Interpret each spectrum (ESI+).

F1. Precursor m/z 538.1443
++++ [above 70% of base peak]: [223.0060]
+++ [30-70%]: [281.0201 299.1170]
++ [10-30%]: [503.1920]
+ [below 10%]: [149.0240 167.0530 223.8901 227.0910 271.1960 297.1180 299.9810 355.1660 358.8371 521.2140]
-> Likely siloxane background ion. This scan alone may not settle the call. Estimated probability 0.93. RT 6.2 min.

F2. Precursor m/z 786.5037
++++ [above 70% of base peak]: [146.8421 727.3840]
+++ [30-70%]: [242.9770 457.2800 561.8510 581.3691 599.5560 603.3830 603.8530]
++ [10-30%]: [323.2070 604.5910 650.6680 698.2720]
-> Ion formula C43H74NNaO8P+; adduct and structure open. Another ion of the same compound would help confirm this. RT 6.2 min.

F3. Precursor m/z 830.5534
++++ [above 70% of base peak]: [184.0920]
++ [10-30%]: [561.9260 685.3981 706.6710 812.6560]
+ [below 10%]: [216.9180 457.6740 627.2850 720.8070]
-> Tentative composition C44H81NO11P+. This scan alone may not settle the call. Much of the strong signal is not assigned to this ion. RT 6.2 min.

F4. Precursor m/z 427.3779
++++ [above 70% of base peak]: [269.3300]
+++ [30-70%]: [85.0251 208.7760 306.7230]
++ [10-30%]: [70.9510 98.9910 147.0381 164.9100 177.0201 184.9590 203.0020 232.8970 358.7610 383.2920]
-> Ion formula C26H51O4+; adduct and structure open. This scan alone may not settle the call. RT 6.3 min.

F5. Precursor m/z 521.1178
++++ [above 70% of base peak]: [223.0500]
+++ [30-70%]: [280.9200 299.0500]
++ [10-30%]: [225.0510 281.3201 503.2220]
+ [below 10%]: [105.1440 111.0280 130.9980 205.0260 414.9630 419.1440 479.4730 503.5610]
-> Likely siloxane background ion. This scan alone may not settle the call. Estimated probability 0.93. RT 6.2 min.

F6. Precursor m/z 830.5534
++++ [above 70% of base peak]: [685.4410 [C37H66O9P+]]
+++ [30-70%]: [645.4360 [C34H64NO8P+•] 672.5060]
++ [10-30%]: [558.9271 671.5730 672.1381 673.4450 674.4770 685.7690 686.4111 694.8650 714.5261 [C36H77NO10P+] 727.6780 730.5830]
-> Tentative composition C44H81NO11P+. This scan alone may not settle the call. Estimated probability 0.75. RT 6.2 min.

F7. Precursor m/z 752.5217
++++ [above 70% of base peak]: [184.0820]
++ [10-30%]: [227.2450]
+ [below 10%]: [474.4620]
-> Tentative composition C42H75NO8P+. RT 6.2 min.

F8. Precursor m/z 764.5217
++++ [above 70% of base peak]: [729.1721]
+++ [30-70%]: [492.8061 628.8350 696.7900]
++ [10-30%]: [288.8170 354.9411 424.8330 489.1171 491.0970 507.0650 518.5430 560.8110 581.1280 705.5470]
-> Ion formula C43H75NO8P+; adduct and structure open. This scan alone may not settle the call. Much of the strong signal is not assigned to this ion. RT 6.2 min.

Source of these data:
Species: Komagataella phaffii
Instrument: Orbitrap ID-X
Material: yeast cells
Method: reverse phase, positive mode, MSn (MS3) on Orbitrap ID-X
Data set: Komagataella phaffii lipids RP IDX
